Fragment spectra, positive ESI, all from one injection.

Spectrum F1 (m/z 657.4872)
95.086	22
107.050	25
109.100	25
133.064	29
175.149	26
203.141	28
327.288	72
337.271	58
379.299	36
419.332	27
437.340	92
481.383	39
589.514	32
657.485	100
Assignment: Low-mass fragments fit 95.086 C7H11+. No formula scored well. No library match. Observed at 18.0 min.

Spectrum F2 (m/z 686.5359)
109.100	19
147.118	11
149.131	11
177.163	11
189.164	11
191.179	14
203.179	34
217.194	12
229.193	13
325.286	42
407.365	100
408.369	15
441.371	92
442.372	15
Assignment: Low-mass fragments fit 149.131 C11H17+. No formula scored well. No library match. Observed at 17.8 min.

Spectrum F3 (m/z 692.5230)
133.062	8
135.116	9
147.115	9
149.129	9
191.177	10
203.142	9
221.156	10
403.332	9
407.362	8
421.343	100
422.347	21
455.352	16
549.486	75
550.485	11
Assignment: Tentative composition C44H70NO5+. Another ion of the same compound would help confirm this. Observed at 18.0 min.
Peak assignments: 549.486 C35H65O4+ (C9H5NO lost); 421.343 C30H45O+; 403.332 C30H43+; 203.142 C14H19O+; 147.115 C11H15+; 135.116 C10H15+

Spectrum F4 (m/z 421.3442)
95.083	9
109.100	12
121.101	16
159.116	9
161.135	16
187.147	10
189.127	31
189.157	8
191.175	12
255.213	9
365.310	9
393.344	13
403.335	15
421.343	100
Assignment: Ion formula C30H45O+; adduct and structure open. Possibly formed in the source. Observed at 18.0 min.

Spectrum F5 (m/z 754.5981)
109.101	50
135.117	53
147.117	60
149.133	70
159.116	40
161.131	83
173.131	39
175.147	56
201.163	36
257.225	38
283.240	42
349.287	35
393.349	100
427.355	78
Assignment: Low-mass fragments fit 173.131 C13H17+, 159.116 C12H15+, 109.101 C8H13+. No formula scored well. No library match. Observed at 18.3 min.

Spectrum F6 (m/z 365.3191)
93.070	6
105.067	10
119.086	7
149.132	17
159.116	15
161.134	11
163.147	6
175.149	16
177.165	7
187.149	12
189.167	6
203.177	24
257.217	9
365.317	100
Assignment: Ion formula C27H41+; adduct and structure open. Another ion of the same compound would help confirm this. Observed at 18.0 min.

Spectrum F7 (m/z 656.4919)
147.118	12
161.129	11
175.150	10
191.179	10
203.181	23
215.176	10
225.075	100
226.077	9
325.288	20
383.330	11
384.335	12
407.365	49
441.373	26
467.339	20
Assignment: No formula scored well. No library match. Observed at 17.7 min.

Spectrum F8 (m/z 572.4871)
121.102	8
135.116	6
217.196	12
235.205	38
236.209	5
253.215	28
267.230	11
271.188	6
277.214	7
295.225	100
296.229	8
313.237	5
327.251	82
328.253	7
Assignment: Tentative composition C33H66NO6+. Observed at 17.8 min.
Peak assignments: 327.251 C19H35O4+; 295.225 C18H31O3+; 277.214 C18H29O2+; 271.188 C15H27O4+; 267.230 C17H31O2+; 253.215 C16H29O2+; 235.205 C16H27O+; 135.116 C10H15+

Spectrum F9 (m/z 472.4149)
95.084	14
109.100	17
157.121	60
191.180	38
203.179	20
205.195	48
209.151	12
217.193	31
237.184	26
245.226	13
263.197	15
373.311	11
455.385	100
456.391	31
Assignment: Tentative composition C31H54NO2+. Observed at 17.9 min.
Peak assignments: 455.385 C31H51O2+ (NH3 lost); 237.184 C15H25O2+; 217.193 C16H25+; 203.179 C15H23+; 157.121 C9H17O2+; 109.100 C8H13+; 95.084 C7H11+

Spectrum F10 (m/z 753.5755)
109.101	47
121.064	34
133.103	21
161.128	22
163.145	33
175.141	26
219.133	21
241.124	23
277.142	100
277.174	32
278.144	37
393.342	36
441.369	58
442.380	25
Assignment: Tentative composition C46H77N2O6+. Observed at 17.7 min.
Peak assignments: 442.380 C30H50O2+•; 441.369 C30H49O2+; 277.174 C12H25N2O5+; 277.142 C16H21O4+; 219.133 C9H19N2O4+; 121.064 C8H9O+; 109.101 C8H13+

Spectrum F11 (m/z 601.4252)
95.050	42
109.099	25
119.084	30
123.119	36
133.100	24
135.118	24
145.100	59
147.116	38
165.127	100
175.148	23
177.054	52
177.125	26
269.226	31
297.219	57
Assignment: Tentative composition C40H57O4+. Observed at 18.1 min.

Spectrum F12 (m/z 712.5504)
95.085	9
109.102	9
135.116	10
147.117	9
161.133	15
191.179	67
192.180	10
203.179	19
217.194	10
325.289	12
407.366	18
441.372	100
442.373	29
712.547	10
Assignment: [M+NH4]+ of C44H70O6; a weak lead is C=C(C)C1CCC2(CCC(=O)OC3CCCC3)CCC3(C)C(CCC4C5(C)CCC(OC(=O)CC(C)(C)CC(=O)O)C(C)(C)C5CCC43C)C12 or something close to it. Observed at 18.2 min.
Peak assignments: 712.547 C44H74NO6+ (precursor); 441.372 C30H49O2+; 407.366 C30H47+; 217.194 C16H25+; 203.179 C15H23+; 191.179 C14H23+; 147.117 C11H15+; 135.116 C10H15+; 95.085 C7H11+

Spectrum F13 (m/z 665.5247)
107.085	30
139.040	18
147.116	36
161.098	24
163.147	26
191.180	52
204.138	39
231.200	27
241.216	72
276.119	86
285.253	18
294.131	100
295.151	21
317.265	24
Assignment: Tentative composition C42H69N2O4+. Another ion of the same compound would help confirm this. Observed at 18.2 min.

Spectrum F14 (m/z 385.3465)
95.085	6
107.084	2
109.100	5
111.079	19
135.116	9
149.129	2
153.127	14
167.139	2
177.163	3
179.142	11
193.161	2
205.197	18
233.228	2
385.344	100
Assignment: Tentative composition C27H45O+. Observed at 17.7 min.
Peak assignments: 385.344 C27H45O+ (precursor); 179.142 C12H19O+; 177.163 C13H21+; 153.127 C10H17O+; 135.116 C10H15+; 111.079 C7H11O+; 109.100 C8H13+; 107.084 C8H11+; 95.085 C7H11+

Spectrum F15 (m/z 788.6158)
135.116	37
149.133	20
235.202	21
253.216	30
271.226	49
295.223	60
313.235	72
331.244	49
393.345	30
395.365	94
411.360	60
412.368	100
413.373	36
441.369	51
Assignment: Low-mass fragments fit 135.116 C10H15+. No formula scored well. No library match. Observed at 17.8 min.

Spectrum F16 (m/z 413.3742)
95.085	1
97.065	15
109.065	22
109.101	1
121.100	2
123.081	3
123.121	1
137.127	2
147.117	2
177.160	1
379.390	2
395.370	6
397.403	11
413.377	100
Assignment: Low-mass fragments fit 147.117 C11H15+, 109.101 C8H13+, 109.065 C7H9O+, 97.065 C6H9O+, 95.085 C7H11+. No formula scored well. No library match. Observed at 18.1 min.

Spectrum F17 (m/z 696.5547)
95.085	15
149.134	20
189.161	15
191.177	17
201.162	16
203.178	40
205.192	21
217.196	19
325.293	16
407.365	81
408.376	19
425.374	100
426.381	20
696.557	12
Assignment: C44H74NO5+; most likely C44H70O5 as [M+NH4]+. No structure assigned. This scan alone may not settle the call. Observed at 18.1 min.
Peak assignments: 696.557 C44H74NO5+ (precursor); 425.374 C30H49O+; 407.365 C30H47+; 203.178 C15H23+; 201.162 C15H21+; 95.085 C7H11+

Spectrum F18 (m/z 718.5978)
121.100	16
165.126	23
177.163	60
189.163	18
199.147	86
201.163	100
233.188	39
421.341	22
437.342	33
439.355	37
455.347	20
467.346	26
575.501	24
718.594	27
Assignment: C44H80NO6+; most likely C44H76O6 as [M+NH4]+. No structure assigned. Observed at 18.0 min.
Peak assignments: 718.594 C44H80NO6+ (precursor); 575.501 C37H67O4+ (C7H13NO2 lost); 233.188 C16H25O+; 201.163 C15H21+; 199.147 C15H19+; 189.163 C14H21+; 177.163 C13H21+; 165.126 C11H17O+

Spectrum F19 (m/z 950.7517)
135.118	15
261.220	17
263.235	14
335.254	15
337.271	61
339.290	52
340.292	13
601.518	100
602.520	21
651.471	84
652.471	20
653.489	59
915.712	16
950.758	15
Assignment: Precursor loses H2O + NH3 to 915.712. No formula scored well. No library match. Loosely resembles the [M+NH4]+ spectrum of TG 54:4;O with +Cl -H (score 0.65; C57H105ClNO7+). Observed at 17.7 min.

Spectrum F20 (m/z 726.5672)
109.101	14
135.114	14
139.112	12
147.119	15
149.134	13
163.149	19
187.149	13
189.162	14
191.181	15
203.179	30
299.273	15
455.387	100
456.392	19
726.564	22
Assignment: Low-mass fragments fit 139.112 C9H15O+, 109.101 C8H13+. Ranked ion formulas (unconfirmed): C45H76NO6+ (59% of fragment height). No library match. Observed at 18.3 min.

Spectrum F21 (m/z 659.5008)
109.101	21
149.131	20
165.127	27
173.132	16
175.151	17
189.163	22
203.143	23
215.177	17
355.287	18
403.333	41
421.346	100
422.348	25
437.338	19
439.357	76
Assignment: Low-mass fragments fit 173.132 C13H17+, 149.131 C11H17+, 109.101 C8H13+. No formula scored well. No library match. Observed at 17.6 min.

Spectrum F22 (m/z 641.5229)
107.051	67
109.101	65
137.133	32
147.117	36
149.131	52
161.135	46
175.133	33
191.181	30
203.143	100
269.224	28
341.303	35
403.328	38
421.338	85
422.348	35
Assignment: Low-mass fragments fit 149.131 C11H17+, 109.101 C8H13+. No formula scored well. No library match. Observed at 18.1 min.

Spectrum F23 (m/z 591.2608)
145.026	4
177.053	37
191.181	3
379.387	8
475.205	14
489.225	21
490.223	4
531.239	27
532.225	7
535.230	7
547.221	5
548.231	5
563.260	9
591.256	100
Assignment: Precursor loses C2H4O2 to 531.239. No formula scored well. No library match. Observed at 18.2 min.

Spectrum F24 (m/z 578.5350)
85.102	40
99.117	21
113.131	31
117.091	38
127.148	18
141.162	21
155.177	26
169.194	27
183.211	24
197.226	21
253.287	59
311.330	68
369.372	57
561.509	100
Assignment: C33H72NO6+; most likely C33H68O6 as [M+NH4]+. No structure assigned. Class: Organooxygen compounds. Observed at 18.2 min.
Chance of each structure for C33H68O6 [M+NH4]+: CCCCCCCCCCCCCCCCCCOCC(C)OCC(C)OCC(C)OCC(C)OCC(C)O: 0.10; none of these: 0.90
Peak assignments: 311.330 C21H43O+; 253.287 C18H37+; 183.211 C13H27+; 169.194 C12H25+; 141.162 C10H21+; 127.148 C9H19+; 117.091 C6H13O2+; 113.131 C8H17+; 99.117 C7H15+

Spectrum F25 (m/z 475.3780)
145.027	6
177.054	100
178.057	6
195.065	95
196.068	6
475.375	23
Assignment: [M+H]+ of C30H50O4; a weak lead is icosyl (E)-3-(4-hydroxy-3-methoxyphenyl)prop-2-enoate, CCCCCCCCCCCCCCCCCCCCOC(=O)C=Cc1ccc(O)c(OC)c1 or something close to it. Class: Cinnamic acids and derivatives. Observed at 17.8 min.
Chance of each structure for C30H50O4 [M+H]+: icosyl (E)-3-(4-hydroxy-3-methoxyphenyl)prop-2-enoate, CCCCCCCCCCCCCCCCCCCCOC(=O)C=Cc1ccc(O)c(OC)c1: 0.66; none of these: 0.34
Peak assignments: 475.375 C30H51O4+ (precursor); 195.065 C10H11O4+; 177.054 C10H9O3+; 145.027 C9H5O2+

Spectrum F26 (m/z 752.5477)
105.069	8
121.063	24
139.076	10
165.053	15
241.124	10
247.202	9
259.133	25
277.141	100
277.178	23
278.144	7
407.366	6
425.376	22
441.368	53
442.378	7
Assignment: Low-mass fragments fit 105.069 C8H9+. No formula scored well. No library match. Observed at 17.6 min.

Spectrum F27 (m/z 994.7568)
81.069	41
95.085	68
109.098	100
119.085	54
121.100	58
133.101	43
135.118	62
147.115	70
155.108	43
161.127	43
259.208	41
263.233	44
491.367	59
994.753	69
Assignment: Low-mass fragments fit 147.115 C11H15+, 119.085 C9H11+, 95.085 C7H11+, 81.069 C6H9+. No formula scored well. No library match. Observed at 17.8 min.

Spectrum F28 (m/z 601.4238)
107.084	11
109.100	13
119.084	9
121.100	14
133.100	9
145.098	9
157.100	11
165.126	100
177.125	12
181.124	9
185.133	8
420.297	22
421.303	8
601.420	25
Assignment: Ion formula C40H57O4+; adduct and structure open. Class: Prenol lipids. This scan alone may not settle the call. Observed at 17.7 min.
Peak assignments: 601.420 C40H57O4+ (precursor); 165.126 C11H17O+; 157.100 C12H13+; 119.084 C9H11+; 109.100 C8H13+; 107.084 C8H11+

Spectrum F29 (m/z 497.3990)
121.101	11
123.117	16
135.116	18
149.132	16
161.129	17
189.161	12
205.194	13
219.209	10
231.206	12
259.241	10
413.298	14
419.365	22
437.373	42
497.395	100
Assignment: Tentative composition C33H53O3+. This scan alone may not settle the call. Observed at 17.8 min.
Chance of each structure for C33H52O3 [M+H]+: C=C(C)C1CCC2(C(C)=O)CCC3(C)C(CCC4C5(C)CCC(OC(C)=O)C(C)(C)C5CCC43C)C12: 0.05; CC(=O)OC1CCC2(C)C(CCC3(C)C2CCC2C4=CC(C)(C)CCC4(C(C)=O)CCC23C)C1(C)C: 0.04; C=CCOC(=O)C12CCC(C(=C)C)C1C1CCC3C4(C)CCC(O)C(C)(C)C4CCC3(C)C1(C)CC2: 0.04; CC(=O)OC1CCC2(C)C(CCC3(C)C2CC=C2C4C(C)C(C)CCC4(C)CCC23C)C1(C)C(C)=O: 0.03; none of these: 0.84
Peak assignments: 497.395 C33H53O3+ (precursor); 437.373 C31H49O+ (C2H4O2 lost); 419.365 C31H47+ (C2H6O3 lost); 259.241 C19H31+; 219.209 C16H27+; 205.194 C15H25+; 149.132 C11H17+; 135.116 C10H15+; 123.117 C9H15+

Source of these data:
Source: Euphorbia amygdaloides
MS platform: Maxis II q-TOF
Study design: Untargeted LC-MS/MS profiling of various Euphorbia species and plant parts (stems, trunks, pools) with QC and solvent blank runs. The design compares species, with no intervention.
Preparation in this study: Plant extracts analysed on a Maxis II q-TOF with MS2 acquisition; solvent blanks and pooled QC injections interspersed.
Project: Various plant parts
Keywords: Euphorbia, LC-MS
